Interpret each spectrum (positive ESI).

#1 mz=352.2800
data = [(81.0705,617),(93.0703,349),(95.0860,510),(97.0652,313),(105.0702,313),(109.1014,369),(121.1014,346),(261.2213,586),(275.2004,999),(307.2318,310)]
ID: Small ions: 121.1014 C9H13+, 109.1014 C8H13+, 105.0702 C8H9+, 97.0652 C6H9O+, 95.0860 C7H11+, 93.0703 C7H9+, 81.0705 C6H9+. Retention 5.5 min.

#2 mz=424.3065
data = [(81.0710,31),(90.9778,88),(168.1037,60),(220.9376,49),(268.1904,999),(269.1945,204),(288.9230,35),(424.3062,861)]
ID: Formula candidates: C24H42NO5+ 0.42. Retention 4.6 min.

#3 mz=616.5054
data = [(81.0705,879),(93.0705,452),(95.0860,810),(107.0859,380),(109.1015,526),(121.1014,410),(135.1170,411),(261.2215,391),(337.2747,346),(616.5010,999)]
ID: Small ions: 135.1170 C10H15+, 121.1014 C9H13+, 109.1015 C8H13+, 107.0859 C8H11+, 95.0860 C7H11+, 93.0705 C7H9+, 81.0705 C6H9+. Formula candidates: C37H66N3O4+ 0.15. Retention 6.5 min.

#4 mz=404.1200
data = [(137.0471,109,"C7H7NO2+•"),(153.0545,89,"C8H9O3+"),(179.0575,51),(181.0368,193,"C8H7NO4+•"),(196.0603,735,"C9H10NO4+"),(197.0637,79),(208.0602,217,"C10H10NO4+"),(224.0552,999,"C10H10NO5+"),(225.0589,149),(242.0657,42,"C10H12NO6+")]
ID: [M+H]+ of C16H21NO11; a weak lead is COc1ccc2c(c1OC)OC(OC1OC(CO)C(O)C(O)C1O)C(=O)N2O or something close to it. Class: Organooxygen compounds. Retention 2.1 min.
Structure candidates for C16H21NO11 [M+H]+, most likely first: COc1ccc2c(c1OC)OC(OC1OC(CO)C(O)C(O)C1O)C(=O)N2O: 0.58; COc1cc2c(cc1OC)N(O)C(=O)C(OC1OC(CO)C(O)C(O)C1O)O2 (in silico): 0.03; none of these: 0.39

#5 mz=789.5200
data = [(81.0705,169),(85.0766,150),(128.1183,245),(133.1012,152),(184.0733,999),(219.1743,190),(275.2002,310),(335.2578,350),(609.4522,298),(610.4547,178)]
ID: Small ions: 133.1012 C10H13+, 128.1183 C6H14N3+, 85.0766 C4H9N2+, 81.0705 C6H9+. Retention 5.9 min.

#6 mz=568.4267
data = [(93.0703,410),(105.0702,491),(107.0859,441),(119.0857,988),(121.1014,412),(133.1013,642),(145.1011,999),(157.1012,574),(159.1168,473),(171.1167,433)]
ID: Small ions: 171.1167 C13H15+, 159.1168 C12H15+, 157.1012 C12H13+, 145.1011 C11H13+, 133.1013 C10H13+, 121.1014 C9H13+, 119.0857 C9H11+, 107.0859 C8H11+, 105.0702 C8H9+, 93.0703 C7H9+. Formula candidates: C38H54N3O+ 0.27. Retention 6.0 min.

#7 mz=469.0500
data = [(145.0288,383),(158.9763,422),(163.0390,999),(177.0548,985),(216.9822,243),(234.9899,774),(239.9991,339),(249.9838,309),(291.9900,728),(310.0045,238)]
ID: Formula candidates: C11H20N4NaO11P2+ 0.24. Retention 1.8 min.

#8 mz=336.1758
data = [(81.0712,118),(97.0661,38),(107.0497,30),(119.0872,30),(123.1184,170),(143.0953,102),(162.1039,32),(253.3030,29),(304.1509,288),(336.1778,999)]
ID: Precursor loses CH4O to 304.1509. Small ions: 107.0497 C7H7O+. Retention 3.7 min.

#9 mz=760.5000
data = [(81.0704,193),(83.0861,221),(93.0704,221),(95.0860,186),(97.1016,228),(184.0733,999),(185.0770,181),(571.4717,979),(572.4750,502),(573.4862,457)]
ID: Small ions: 97.1016 C7H13+, 95.0860 C7H11+, 93.0704 C7H9+, 83.0861 C6H11+, 81.0704 C6H9+. Retention 5.7 min.

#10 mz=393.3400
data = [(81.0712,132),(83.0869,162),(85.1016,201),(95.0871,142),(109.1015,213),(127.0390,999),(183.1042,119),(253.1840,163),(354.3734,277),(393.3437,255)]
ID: Small ions: 127.0390 C6H7O3+, 109.1015 C8H13+, 85.1016 C6H13+. Retention 6.3 min.

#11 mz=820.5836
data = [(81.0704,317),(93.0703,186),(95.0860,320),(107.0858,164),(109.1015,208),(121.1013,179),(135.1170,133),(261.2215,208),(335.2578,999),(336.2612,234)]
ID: Small ions: 135.1170 C10H15+, 121.1013 C9H13+, 109.1015 C8H13+, 107.0858 C8H11+, 95.0860 C7H11+, 93.0703 C7H9+, 81.0704 C6H9+. Retention 6.3 min.

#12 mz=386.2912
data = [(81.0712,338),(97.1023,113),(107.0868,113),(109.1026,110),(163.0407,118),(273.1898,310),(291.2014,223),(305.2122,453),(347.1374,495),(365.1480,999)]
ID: No annotation. Retention 5.0 min.

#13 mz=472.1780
data = [(85.0290,724,"C4H5O2+"),(87.0092,187),(97.0289,504,"C5H5O2+"),(105.0198,653),(105.0350,189),(109.0299,260),(127.0390,999,"C6H7O3+"),(145.0495,432,"C6H9O4+"),(159.0308,234,"C9H5NO2+•"),(231.0512,250,"C9H11O7+")]
ID: Best ion formula, uncertain: C16H30N3O13+. Retention 3.4 min.

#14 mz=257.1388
data = [(107.0507,250),(109.0287,408,"C6H5O2+"),(111.0818,190),(133.1027,221),(161.0961,432,"C11H13O+ (C2H8O4 lost)"),(163.1129,111,"C11H15O+ (C2H6O4 lost)"),(189.0938,561),(225.1121,999,"C12H17O4+ (CH4O lost)"),(226.1183,203),(227.1316,240)]
ID: Best ion formula, uncertain: C13H21O5+. This spectrum alone may not be enough to confirm it. Retention 3.8 min.

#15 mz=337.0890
data = [(139.0389,72,"C7H7O3+"),(145.0283,90,"C9H5O2+"),(147.0440,605,"C9H7O2+"),(163.0389,488,"C9H7O3+"),(175.0366,97,"C8H8NaO3+"),(177.0572,150),(185.0421,155,"C6H10NaO5+"),(249.0404,60,"C12H9O6+ (C2H9NaO2 lost)"),(270.9771,68),(337.0890,999,"C14H18NaO8+ precursor")]
ID: Likely formula C14H18O8 ([M+Na]+, ion C14H18NaO8+). A better scan would help confirm this. Retention 2.1 min.

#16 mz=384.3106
data = [(81.0705,754,"C6H9+"),(95.0861,839,"C7H11+"),(97.1026,353),(107.0860,354,"C8H11+"),(109.1014,690,"C8H13+"),(121.1015,373,"C9H13+"),(123.1186,389),(135.1167,649,"C10H15+"),(147.1168,999,"C11H15+"),(161.1325,669,"C12H17+")]
ID: Best ion formula, uncertain: C22H42NO4+. Retention 5.6 min.

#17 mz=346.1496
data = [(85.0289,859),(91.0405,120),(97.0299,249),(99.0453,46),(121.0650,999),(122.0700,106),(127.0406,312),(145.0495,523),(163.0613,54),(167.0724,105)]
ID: Small ions: 121.0650 C8H9O+, 85.0289 C4H5O2+. Retention 1.9 min.

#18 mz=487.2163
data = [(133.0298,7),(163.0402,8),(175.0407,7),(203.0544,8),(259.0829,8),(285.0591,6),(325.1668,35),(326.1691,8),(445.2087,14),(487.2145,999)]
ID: Best ion formula, uncertain: C21H36NaO11+. Another ion of the same compound would help confirm this. Retention 2.5 min.

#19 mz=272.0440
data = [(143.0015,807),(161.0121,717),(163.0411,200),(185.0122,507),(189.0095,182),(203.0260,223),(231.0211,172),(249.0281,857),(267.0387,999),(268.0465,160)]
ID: Likely calcium adduct ion: CaC9H14NO6+. Retention 1.2 min.

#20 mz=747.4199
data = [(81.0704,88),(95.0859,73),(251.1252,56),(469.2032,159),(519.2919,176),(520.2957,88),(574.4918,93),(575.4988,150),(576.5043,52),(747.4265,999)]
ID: Small ions: 95.0859 C7H11+, 81.0704 C6H9+. Retention 5.5 min.

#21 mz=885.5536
data = [(85.0767,79,"C4H9N2+"),(461.2408,76,"C23H33N4O6+"),(473.2336,104),(515.2465,76),(547.2458,97,"C34H33N3O4+•"),(575.2657,118,"C35H35N4O4+"),(607.2542,76,"C35H35N4O6+"),(825.5306,208,"C53H69N4O4+ (C2H4O2 lost)"),(826.5339,144),(885.5513,999,"C55H73N4O6+ precursor")]
ID: Best ion formula, uncertain: C55H73N4O6+. A better scan would help confirm this. Retention 6.2 min.
Structure candidates for C55H72N4O6 [M+H]+, most likely first: C=CC1=C(C)C2=NC1=CC1=NC(=C(CC)C1=CO)C=C1N=C3C(=C1C)C(=O)C(C(=O)OC)C3=C1NC(=C2)C(C)C1CCC(=O)OCC=C(C)CCCC(C)CCCC(C)CCCC(C)C: 0.04; CCC1c2cc3[nH]c4c(c3C)C(=O)C(C(=O)OC)=c4c3nc(cc4[nH]c(cc(n2)C1C)c(=C(C)O)c4C)C(C)C3CCC(=O)OCC=C(C)CCCC(C)CCC=C(C)CCC=C(C)C: 0.04; C=Cc1c(C)c2cc3nc(c4c5[nH]c(cc6nc(cc1[nH]2)C(C)=C6CC)c(C)c5C(=O)C4C(=O)OC)C(CCC(=O)OCC=C(C)CCCC(C)CCC(=O)C(C)CCCC(C)C)C3C (in silico): 0.03; none of these: 0.89

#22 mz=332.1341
data = [(85.0290,999,"C4H5O2+"),(97.0300,202),(107.0495,276,"C7H7O+"),(127.0407,338),(145.0495,533,"C6H9O4+"),(152.0722,64),(153.0567,190,"C11H7N+•"),(180.0894,225),(219.0685,100),(308.9066,120)]
ID: Likely formula C14H18O8 ([M+NH4]+, ion C14H22NO8+). Class: Organooxygen compounds. A better scan would help confirm this. Retention 0.8 min.
Structure candidates for C14H18O8 [M+NH4]+, most likely first: O=C(O)Cc1ccc(OC2OC(CO)C(O)C(O)C2O)cc1: 0.10; O=C(Cc1ccc(O)cc1)OC1OC(CO)C(O)C(O)C1O (in silico): 0.03; none of these: 0.87

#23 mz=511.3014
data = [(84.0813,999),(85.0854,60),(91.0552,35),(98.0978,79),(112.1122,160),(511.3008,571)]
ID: Small ions: 112.1122 C7H14N+, 84.0813 C5H10N+. Possible markers: 84.0813 (lysine or pipecolate immonium). Retention 3.6 min.

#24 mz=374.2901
data = [(81.0705,527,"C6H9+"),(107.0859,896,"C8H11+"),(109.1015,559,"C8H13+"),(125.0963,535,"C8H13O+"),(159.1168,513,"C12H15+"),(173.1175,999,"C9H17O3+"),(177.1275,567,"C12H17O+"),(187.1328,609,"C10H19O3+"),(241.1796,769,"C14H25O3+"),(275.2003,794,"C18H27O2+ (C2H13NO3 lost)")]
ID: Likely formula C20H36O5 ([M+NH4]+, ion C20H40NO5+). Retention 4.9 min.

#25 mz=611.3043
data = [(85.0293,59,"C4H5O2+"),(173.8615,53),(289.0526,999,"C9H14NaO9+"),(290.0591,51),(301.0739,89),(303.0522,99),(345.2400,410,"C20H34NaO3+"),(412.1330,58),(459.8524,56),(611.3041,855,"C29H48NaO12+ precursor")]
ID: Best ion formula, uncertain: C29H48NaO12+. Class: Prenol lipids. Retention 3.6 min.

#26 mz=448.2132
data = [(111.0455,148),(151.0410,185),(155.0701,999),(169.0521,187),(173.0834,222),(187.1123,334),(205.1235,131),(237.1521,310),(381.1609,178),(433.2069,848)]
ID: Not annotated. Retention 3.7 min.

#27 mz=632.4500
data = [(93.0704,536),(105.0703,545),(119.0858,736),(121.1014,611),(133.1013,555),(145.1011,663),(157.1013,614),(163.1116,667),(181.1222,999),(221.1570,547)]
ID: Small ions: 157.1013 C12H13+, 145.1011 C11H13+, 133.1013 C10H13+, 121.1014 C9H13+, 119.0858 C9H11+, 105.0703 C8H9+, 93.0704 C7H9+. Retention 5.7 min.

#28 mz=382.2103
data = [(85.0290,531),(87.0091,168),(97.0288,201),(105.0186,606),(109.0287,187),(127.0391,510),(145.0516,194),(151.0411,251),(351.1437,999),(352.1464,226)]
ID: Small ions: 127.0391 C6H7O3+, 109.0287 C6H5O2+, 105.0186 C3H5O4+, 97.0288 C5H5O2+, 85.0290 C4H5O2+. Retention 3.3 min.

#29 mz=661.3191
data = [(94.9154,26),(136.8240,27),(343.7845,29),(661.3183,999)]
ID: Best ion formula, uncertain: C30H54KO13+. Another ion of the same compound would help confirm this. Retention 4.3 min.

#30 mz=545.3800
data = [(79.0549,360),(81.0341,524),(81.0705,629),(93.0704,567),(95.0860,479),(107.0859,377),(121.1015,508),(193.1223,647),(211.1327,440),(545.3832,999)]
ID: Small ions: 121.1015 C9H13+, 107.0859 C8H11+, 95.0860 C7H11+, 93.0704 C7H9+, 81.0705 C6H9+, 81.0341 C5H5O+, 79.0549 C6H7+. Formula candidates: C28H53N2O8+ 0.46. Retention 5.4 min.

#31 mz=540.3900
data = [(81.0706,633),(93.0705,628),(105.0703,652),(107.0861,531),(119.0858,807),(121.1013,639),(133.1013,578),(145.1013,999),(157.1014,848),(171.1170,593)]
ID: Formula candidates: C30H54NO7+ 0.80. If C30H54NO7+: peaks explained: 171.1170 C13H15+, 157.1014 C12H13+, 145.1013 C11H13+, 133.1013 C10H13+, 121.1013 C9H13+, 119.0858 C9H11+, 107.0861 C8H11+, 105.0703 C8H9+, 93.0705 C7H9+, 81.0706 C6H9+. Retention 5.9 min.

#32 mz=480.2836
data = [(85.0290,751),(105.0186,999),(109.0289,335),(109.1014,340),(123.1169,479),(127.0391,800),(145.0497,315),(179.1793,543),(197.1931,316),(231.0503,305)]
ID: Small ions: 127.0391 C6H7O3+, 123.1169 C9H15+, 109.1014 C8H13+, 109.0289 C6H5O2+, 105.0186 C3H5O4+, 85.0290 C4H5O2+. Retention 2.9 min.

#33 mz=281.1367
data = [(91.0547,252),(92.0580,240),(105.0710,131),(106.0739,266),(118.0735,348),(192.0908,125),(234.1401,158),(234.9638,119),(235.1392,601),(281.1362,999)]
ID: Small ions: 91.0547 C7H7+. Possible markers: 91.0547 (benzyl or tropylium). Retention 3.8 min.

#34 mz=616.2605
data = [(93.0339,97,"C6H5O+"),(106.0417,56),(121.0649,103,"C8H9O+"),(125.0613,70),(149.0597,358,"C9H9O2+"),(153.0910,116,"C9H13O2+"),(177.0546,311,"C10H9O3+"),(181.0859,232,"C10H13O3+"),(209.0808,999,"C11H13O4+"),(210.0840,145)]
ID: [M+NH4]+ of C28H38O14; a weak lead is COc1cc(C(O)C(COC2OC(CO)C(O)C(O)C2O)Oc2c(OC)cc(C=CCO)cc2OC)cc(OC)c1O or something close to it. Retention 2.5 min.
Structure candidates for C28H38O14 [M+NH4]+, most likely first: COc1cc(C(O)C(COC2OC(CO)C(O)C(O)C2O)Oc2c(OC)cc(C=CCO)cc2OC)cc(OC)c1O: 0.07; COc1cc(C=CCO)cc(OC)c1OC(CO)C(O)c1cc(OC)c(OC2OC(CO)C(O)C(O)C2O)c(OC)c1: 0.04; COc1cc(C(O)C(COC2C(O)OC(CO)C(O)C2O)Oc2c(OC)cc(C=CCO)cc2OC)cc(OC)c1O: 0.03; none of these: 0.86

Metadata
Species: Zea mays
Acquired on: Q-Exactive
This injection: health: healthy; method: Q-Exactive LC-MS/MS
Data set: 3D-Maize I
